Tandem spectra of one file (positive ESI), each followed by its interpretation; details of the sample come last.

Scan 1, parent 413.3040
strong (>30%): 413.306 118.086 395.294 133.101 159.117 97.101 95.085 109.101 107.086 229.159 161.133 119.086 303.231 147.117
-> The ion is C27H41O3+. Likely class: Steroids and steroid derivatives. Confidence 0.92. Elutes at 253 s.
Peak assignments: 95.085: C7H11+; 97.101: C7H13+; 107.086: C8H11+; 109.101: C8H13+; 119.086: C9H11+; 147.117: C11H15+; 159.117: C12H15+; 161.133: C12H17+; 229.159: C16H21O+; 303.231: C20H31O2+; 395.294: C27H39O2+ loss of H2O; 413.306: precursor

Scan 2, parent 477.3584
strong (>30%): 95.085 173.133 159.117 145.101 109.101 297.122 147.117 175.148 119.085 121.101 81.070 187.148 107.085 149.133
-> Best ion formula, uncertain: C29H49O5+. Another ion of the same compound would help confirm this. Confidence 0.79. Elutes at 253 s.
Peak assignments: 81.070: C6H9+; 95.085: C7H11+; 107.085: C8H11+; 109.101: C8H13+; 119.085: C9H11+; 145.101: C11H13+; 147.117: C11H15+; 149.133: C11H17+; 159.117: C12H15+; 173.133: C13H17+; 175.148: C13H19+; 187.148: C14H19+

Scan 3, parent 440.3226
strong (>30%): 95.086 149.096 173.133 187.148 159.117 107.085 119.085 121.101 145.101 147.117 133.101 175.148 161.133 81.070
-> Best ion formula, uncertain: C29H43O3+. The selected precursor is its M+1 isotope peak. Confidence 0.89. Elutes at 254 s.

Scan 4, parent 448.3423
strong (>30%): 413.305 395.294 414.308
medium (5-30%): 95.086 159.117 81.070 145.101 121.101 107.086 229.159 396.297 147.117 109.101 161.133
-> [M+NH4]+ of C27H42O4; a weak lead is CC(CCCC(C)C1CCC2C3C(O)CC4=CC(=O)CCC4(C)C3CCC12C)C(=O)O or something close to it. Likely class: Steroids and steroid derivatives. Confidence 0.58. Elutes at 255 s.
Chance of each structure for C27H42O4 [M+NH4]+: 28% CC(CCCC(C)C1CCC2C3C(O)CC4=CC(=O)CCC4(C)C3CCC12C)C(=O)O; 72% something else
Peak assignments: 81.070: C6H9+; 95.086: C7H11+; 107.086: C8H11+; 109.101: C8H13+; 145.101: C11H13+; 147.117: C11H15+; 159.117: C12H15+; 161.133: C12H17+; 229.159: C16H21O+; 395.294: C27H39O2+ loss of 2 H2O + NH3; 413.305: C27H41O3+ loss of H2O + NH3

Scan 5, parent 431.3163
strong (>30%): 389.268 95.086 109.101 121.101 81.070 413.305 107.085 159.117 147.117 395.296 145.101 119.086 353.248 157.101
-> The ion is C27H43O4+. This scan alone may not settle the call. Confidence 0.96. Elutes at 254 s.
Peak assignments: 81.070: C6H9+; 95.086: C7H11+; 107.085: C8H11+; 109.101: C8H13+; 119.086: C9H11+; 145.101: C11H13+; 147.117: C11H15+; 157.101: C12H13+; 159.117: C12H15+; 353.248: C24H33O2+ loss of C3H10O2; 389.268: C24H37O4+ loss of C3H6; 395.296: C27H39O2+ loss of 2 H2O; 413.305: C27H41O3+ loss of H2O

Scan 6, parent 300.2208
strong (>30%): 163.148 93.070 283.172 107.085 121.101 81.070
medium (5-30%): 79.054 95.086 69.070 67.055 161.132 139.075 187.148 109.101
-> By mass alone: 163.148 C12H19+, 109.101 C8H13+, 107.085 C8H11+, 95.086 C7H11+, 93.070 C7H9+, 81.070 C6H9+, 79.054 C6H7+, 69.070 C5H9+, 67.055 C5H7+. Elutes at 252 s.

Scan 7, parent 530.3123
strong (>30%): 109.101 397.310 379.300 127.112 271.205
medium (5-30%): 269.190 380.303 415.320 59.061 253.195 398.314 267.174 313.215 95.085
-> By mass alone: 109.101 C8H13+, 95.085 C7H11+, 59.061 C2H7N2+. Elutes at 256 s.

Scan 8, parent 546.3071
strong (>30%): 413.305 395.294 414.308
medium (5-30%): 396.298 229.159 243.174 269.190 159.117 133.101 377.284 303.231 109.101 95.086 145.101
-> Best ion formula, uncertain: C27H48NO8S+. Elutes at 252 s.

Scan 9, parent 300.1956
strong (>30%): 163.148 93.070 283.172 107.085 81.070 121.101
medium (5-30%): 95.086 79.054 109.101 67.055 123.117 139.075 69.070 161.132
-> Best ion formula, uncertain: C19H26NO2+. Confidence 0.59. Elutes at 254 s.
Peak assignments: 67.055: C5H7+; 69.070: C5H9+; 79.054: C6H7+; 81.070: C6H9+; 93.070: C7H9+; 95.086: C7H11+; 107.085: C8H11+; 109.101: C8H13+; 123.117: C9H15+; 139.075: C8H11O2+; 161.132: C12H17+; 163.148: C12H19+

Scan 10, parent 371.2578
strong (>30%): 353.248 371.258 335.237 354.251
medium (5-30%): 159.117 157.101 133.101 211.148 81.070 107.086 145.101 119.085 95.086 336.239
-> Ion C24H35O3+, likely [M+H-2H2O]+ of C24H38O5; structure open. Likely class: Steroids and steroid derivatives. Confidence 0.78. Elutes at 252 s.
Chance of each structure for C24H38O5 [M+H-2H2O]+: 12% CC(CCC(=O)O)C1CCC2C3C(=CC(O)C12C)C1(C)CCC(O)CC1CC3O; 10% CC(CCC(=O)O)C1CCC2C3C(=O)C(O)C4CC(O)CCC4(C)C3CCC12C; 3% CC(CCC(=O)O)C1CCC2C3C(O)C=C4CC(O)CCC4(C)C3C(O)CC12C; 75% something else
Peak assignments: 81.070: C6H9+; 95.086: C7H11+; 107.086: C8H11+; 119.085: C9H11+; 145.101: C11H13+; 157.101: C12H13+; 159.117: C12H15+; 211.148: C16H19+; 335.237: C24H31O+ loss of 2 H2O; 353.248: C24H33O2+ loss of H2O; 371.258: precursor

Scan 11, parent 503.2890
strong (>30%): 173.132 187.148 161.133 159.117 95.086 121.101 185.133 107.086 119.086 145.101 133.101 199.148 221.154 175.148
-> By mass alone: 173.132 C13H17+, 161.133 C12H17+, 159.117 C12H15+, 145.101 C11H13+, 119.086 C9H11+, 107.086 C8H11+, 95.086 C7H11+. Candidate ion formulas, none certain: C31H39N2O4+ (score 0.13, explains 100%). Elutes at 254 s.

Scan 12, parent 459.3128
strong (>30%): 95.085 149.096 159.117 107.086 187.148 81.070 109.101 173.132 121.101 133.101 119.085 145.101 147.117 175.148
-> Ion C28H43O5+, likely [M+H]+ of C28H42O5; structure open. Confidence 0.74. Elutes at 250 s.
Peak assignments: 81.070: C6H9+; 95.085: C7H11+; 107.086: C8H11+; 109.101: C8H13+; 119.085: C9H11+; 145.101: C11H13+; 147.117: C11H15+; 149.096: C10H13O+; 159.117: C12H15+; 173.132: C13H17+; 175.148: C13H19+; 187.148: C14H19+

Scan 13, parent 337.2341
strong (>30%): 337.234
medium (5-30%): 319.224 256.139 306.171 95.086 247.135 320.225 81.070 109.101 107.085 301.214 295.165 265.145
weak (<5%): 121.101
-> Ion C18H34NaO4+, likely [M+Na]+ of C18H34O4; structure open. Confidence 0.71. Elutes at 253 s.
Peak assignments: 81.070: C6H9+; 95.086: C7H11+; 107.085: C8H11+; 109.101: C8H13+; 319.224: C18H32NaO3+ loss of H2O; 337.234: precursor

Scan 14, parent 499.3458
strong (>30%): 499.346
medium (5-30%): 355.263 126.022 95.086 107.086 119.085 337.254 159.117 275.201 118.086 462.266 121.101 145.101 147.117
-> By mass alone: 159.117 C12H15+, 147.117 C11H15+, 145.101 C11H13+, 119.085 C9H11+, 118.086 C5H12NO2+, 107.086 C8H11+, 95.086 C7H11+. Elutes at 253 s.

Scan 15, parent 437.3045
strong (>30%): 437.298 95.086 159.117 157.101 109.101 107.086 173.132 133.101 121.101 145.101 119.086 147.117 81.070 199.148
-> By mass alone: 173.132 C13H17+, 159.117 C12H15+, 157.101 C12H13+, 147.117 C11H15+, 145.101 C11H13+, 119.086 C9H11+, 109.101 C8H13+, 107.086 C8H11+, 95.086 C7H11+, 81.070 C6H9+. Elutes at 250 s.

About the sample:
Organism or sample type: Mus musculus
Instrument: Q Exactive
Preparation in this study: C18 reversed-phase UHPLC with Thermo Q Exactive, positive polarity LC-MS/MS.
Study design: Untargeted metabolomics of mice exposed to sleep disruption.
Treatment: sleep disruption (group not specified)
Strain: C57BL/6N
Method: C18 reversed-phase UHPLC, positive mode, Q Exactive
Study: ONR MouseStudy
Tags: Sleep disruption
